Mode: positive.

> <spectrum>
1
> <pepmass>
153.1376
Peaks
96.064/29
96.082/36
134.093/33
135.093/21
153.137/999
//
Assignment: Best ion formula, uncertain: C9H17N2+. RT 13.0 min.

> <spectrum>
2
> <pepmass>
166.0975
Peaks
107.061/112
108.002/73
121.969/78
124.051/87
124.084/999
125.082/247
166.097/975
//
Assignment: Composition C8H12N3O+; not identified further. This scan alone may not settle the call. RT 13.3 min.

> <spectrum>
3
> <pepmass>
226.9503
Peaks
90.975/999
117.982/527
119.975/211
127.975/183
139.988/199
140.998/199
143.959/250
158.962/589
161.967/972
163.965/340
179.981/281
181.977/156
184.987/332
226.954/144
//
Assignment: Likely inorganic or metal-containing ion. Estimated probability 0.80. RT 13.1 min.

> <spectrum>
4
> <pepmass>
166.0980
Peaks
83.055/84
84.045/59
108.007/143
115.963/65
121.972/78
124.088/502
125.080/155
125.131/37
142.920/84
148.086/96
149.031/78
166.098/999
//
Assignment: Composition C8H12N3O+; not identified further. This scan alone may not settle the call. RT 13.1 min.

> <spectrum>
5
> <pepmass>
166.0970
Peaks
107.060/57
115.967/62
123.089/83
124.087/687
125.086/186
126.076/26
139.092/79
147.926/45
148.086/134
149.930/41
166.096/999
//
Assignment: Composition C8H12N3O+; not identified further. This scan alone may not settle the call. Estimated probability 0.95. RT 13.3 min.
Annotated peaks: 107.060 C6H7N2+; 124.087 C6H10N3+; 148.086 C8H10N3+; 166.096 precursor

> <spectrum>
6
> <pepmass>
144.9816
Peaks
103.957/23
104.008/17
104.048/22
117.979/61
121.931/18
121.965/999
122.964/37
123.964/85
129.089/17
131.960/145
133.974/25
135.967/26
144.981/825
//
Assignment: Likely inorganic or metal-containing ion. Estimated probability 0.80. RT 13.2 min.

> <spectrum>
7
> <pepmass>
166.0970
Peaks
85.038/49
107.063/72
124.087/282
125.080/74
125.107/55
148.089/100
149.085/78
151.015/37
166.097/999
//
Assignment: Composition C8H12N3O+; not identified further. This scan alone may not settle the call. RT 13.1 min.

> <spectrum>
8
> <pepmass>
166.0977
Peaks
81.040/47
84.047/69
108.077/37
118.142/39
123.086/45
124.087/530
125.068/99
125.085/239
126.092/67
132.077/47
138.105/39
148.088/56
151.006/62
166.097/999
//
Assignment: Composition C8H12N3O+; not identified further. This scan alone may not settle the call. RT 13.0 min.

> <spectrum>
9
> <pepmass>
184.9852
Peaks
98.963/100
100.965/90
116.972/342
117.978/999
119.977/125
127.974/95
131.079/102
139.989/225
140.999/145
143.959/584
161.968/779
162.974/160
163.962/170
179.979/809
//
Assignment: Likely inorganic or metal-containing ion. Estimated probability 0.80. RT 13.3 min.

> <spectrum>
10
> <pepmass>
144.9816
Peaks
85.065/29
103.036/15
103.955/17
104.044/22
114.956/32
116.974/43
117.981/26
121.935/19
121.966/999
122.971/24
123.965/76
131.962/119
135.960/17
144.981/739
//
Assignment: Likely inorganic or metal-containing ion. Estimated probability 0.80. RT 13.2 min.

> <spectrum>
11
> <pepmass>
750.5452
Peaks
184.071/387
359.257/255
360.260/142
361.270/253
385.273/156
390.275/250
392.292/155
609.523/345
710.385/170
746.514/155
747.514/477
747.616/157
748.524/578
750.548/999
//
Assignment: Best ion formula, uncertain: C43H77NO7P+. Class: Glycerophospholipids. Estimated probability 0.67. RT 13.0 min.
Annotated peaks: 184.071 C5H15NO4P+; 359.257 C23H35O3+; 361.270 C23H37O3+; 609.523 C41H69O3+; 750.548 precursor

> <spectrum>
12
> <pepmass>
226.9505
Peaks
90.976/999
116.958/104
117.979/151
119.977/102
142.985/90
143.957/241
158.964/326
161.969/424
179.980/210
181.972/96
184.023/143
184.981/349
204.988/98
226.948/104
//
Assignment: Likely inorganic or metal-containing ion. This scan alone may not settle the call. Estimated probability 0.78. RT 13.1 min.

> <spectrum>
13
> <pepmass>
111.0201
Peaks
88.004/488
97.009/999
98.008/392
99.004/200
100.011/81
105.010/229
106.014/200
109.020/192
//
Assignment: Best ion formula, uncertain: C2H8O3P+. This scan alone may not settle the call. RT 13.1 min.

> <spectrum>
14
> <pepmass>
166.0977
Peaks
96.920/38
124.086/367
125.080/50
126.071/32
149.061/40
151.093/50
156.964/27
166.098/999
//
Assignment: Composition C8H12N3O+; not identified further. This scan alone may not settle the call. Estimated probability 0.91. RT 13.3 min.
Annotated peaks: 124.086 C6H10N3+; 166.098 precursor

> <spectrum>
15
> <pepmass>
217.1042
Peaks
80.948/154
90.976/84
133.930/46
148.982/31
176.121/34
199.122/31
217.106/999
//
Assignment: Likely inorganic or metal-containing ion. Estimated probability 0.80. RT 13.2 min.

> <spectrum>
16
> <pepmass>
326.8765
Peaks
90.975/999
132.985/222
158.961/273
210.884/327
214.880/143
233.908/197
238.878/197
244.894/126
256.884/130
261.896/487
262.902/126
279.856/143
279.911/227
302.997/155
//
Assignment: Likely inorganic or metal-containing ion. This scan alone may not settle the call. Estimated probability 0.69. RT 13.3 min.

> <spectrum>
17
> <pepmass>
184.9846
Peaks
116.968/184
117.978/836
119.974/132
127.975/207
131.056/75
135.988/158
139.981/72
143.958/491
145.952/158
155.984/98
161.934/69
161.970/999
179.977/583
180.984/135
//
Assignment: Likely inorganic or metal-containing ion. Estimated probability 0.80. RT 13.4 min.

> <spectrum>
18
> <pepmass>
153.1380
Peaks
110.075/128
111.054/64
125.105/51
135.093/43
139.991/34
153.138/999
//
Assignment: Best ion formula, uncertain: C9H17N2+. RT 13.1 min.

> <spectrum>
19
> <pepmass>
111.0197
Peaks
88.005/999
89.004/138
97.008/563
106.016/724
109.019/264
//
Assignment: Best ion formula, uncertain: C2H8O3P+. This scan alone may not settle the call. RT 13.4 min.

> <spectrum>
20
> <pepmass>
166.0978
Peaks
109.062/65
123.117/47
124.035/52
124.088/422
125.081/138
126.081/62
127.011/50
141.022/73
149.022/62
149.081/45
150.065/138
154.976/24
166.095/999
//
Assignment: Composition C8H12N3O+; not identified further. This scan alone may not settle the call. RT 13.1 min.

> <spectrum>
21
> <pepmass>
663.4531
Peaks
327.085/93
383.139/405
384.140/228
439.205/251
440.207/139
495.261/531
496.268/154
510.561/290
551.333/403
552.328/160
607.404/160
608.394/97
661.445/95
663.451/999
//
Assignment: Likely formula C42H63O4P ([M+H]+, ion C42H64O4P+). RT 13.3 min.

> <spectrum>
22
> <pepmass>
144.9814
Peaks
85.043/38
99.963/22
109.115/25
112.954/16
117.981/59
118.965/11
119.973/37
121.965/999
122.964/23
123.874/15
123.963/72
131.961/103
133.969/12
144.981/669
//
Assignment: Likely inorganic or metal-containing ion. Estimated probability 0.80. RT 13.2 min.

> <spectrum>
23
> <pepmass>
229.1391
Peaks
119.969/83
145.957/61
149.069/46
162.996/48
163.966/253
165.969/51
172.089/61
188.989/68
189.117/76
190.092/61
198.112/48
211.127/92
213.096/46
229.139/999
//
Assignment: Neutral losses: H2O to 211.127. RT 13.0 min.

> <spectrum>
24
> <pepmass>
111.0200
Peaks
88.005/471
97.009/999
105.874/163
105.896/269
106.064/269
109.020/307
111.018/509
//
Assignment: Best ion formula, uncertain: C2H8O3P+. This scan alone may not settle the call. RT 13.1 min.

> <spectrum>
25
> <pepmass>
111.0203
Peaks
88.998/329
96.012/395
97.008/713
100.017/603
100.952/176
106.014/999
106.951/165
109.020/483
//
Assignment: Best ion formula, uncertain: C2H8O3P+. This scan alone may not settle the call. RT 13.3 min.

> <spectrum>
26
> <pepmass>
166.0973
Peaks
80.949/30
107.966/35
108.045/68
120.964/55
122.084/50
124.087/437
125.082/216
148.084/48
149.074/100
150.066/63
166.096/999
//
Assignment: Likely formula C8H11N3O ([M+H]+, ion C8H12N3O+). This scan alone may not settle the call. Estimated probability 0.78. RT 13.2 min.
Candidates for C8H11N3O [M+H]+, with the chance of each: N-(2,5-dimethylpyrimidin-4-yl)acetamide, CC(=O)Nc1nc(C)ncc1C (in silico) (0.07); CC(=O)Nc1cnc(C)nc1C (in silico) (0.03); CC(=O)Nc1nc(C)cnc1C (in silico) (0.03); not listed (0.87)
Annotated peaks: 108.045 C6H6NO+; 124.087 C6H10N3+; 150.066 C7H8N3O+; 166.096 precursor

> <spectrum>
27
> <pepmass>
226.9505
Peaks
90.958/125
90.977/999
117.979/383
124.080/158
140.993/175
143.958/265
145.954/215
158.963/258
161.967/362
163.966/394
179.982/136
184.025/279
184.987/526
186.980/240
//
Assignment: Likely inorganic or metal-containing ion. This scan alone may not settle the call. Estimated probability 0.78. RT 13.1 min.

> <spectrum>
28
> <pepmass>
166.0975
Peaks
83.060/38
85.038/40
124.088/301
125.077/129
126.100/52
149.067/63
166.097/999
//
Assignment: Likely formula C8H11N3O ([M+H]+, ion C8H12N3O+). RT 13.0 min.

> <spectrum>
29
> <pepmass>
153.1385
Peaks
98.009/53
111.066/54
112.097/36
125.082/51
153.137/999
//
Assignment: Composition C9H17N2+; not identified further. This scan alone may not settle the call. RT 13.0 min.

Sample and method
Species: Mus musculus
MS platform: maXis
Project: CalTech murine model autism study
Tags: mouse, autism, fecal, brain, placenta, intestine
